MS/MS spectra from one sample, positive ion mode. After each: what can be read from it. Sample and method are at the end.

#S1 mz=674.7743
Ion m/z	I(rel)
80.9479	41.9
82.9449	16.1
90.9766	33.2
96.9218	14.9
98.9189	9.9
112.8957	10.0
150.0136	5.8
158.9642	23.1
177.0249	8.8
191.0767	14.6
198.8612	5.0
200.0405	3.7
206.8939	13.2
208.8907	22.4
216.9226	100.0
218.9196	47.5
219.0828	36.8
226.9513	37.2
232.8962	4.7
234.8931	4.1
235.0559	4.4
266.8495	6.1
Likely inorganic or metal-containing ion. Elutes at 35 s.

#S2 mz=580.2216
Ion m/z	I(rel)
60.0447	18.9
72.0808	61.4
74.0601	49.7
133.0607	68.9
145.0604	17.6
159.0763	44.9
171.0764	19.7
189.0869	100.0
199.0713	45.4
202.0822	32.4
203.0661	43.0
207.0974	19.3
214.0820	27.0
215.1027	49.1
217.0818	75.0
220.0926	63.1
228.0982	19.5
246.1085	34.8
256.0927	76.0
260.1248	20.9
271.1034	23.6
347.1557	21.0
Low-mass fragments fit 171.0764 C7H11N2O3+, 159.0763 C6H11N2O3+, 145.0604 C5H9N2O3+, 74.0601 C3H8NO+, 72.0808 C4H10N+, 60.0447 C2H6NO+. Formula: undetermined. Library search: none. Elutes at 42 s.

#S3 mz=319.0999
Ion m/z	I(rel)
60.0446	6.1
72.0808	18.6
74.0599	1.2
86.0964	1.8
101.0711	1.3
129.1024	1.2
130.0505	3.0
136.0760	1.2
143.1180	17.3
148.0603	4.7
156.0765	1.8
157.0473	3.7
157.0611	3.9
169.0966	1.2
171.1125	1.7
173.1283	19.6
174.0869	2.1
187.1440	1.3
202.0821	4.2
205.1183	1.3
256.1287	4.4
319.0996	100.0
Neutral losses: C6H10O5 to 157.0473. Low-mass fragments fit 174.0869 C6H12N3O3+, 171.1125 C8H15N2O2+, 157.0611 C6H9N2O3+, 156.0765 C6H10N3O2+, 148.0603 C5H10NO4+, 136.0760 C8H10NO+, 129.1024 C6H13N2O+, 101.0711 C4H9N2O+, 86.0964 C5H12N+, 74.0599 C3H8NO+, 72.0808 C4H10N+, 60.0446 C2H6NO+. Formula: undetermined. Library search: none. Elutes at 60 s.

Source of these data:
Study organism: Mammalia
Acquired on: Q Exactive
Study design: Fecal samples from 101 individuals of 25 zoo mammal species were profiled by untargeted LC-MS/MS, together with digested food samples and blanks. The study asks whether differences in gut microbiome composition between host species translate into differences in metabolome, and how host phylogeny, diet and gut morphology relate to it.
Extract: 50% methanol
Material: in vitro digested food
Method: LC-MS/MS, Q Exactive, DDA
Study: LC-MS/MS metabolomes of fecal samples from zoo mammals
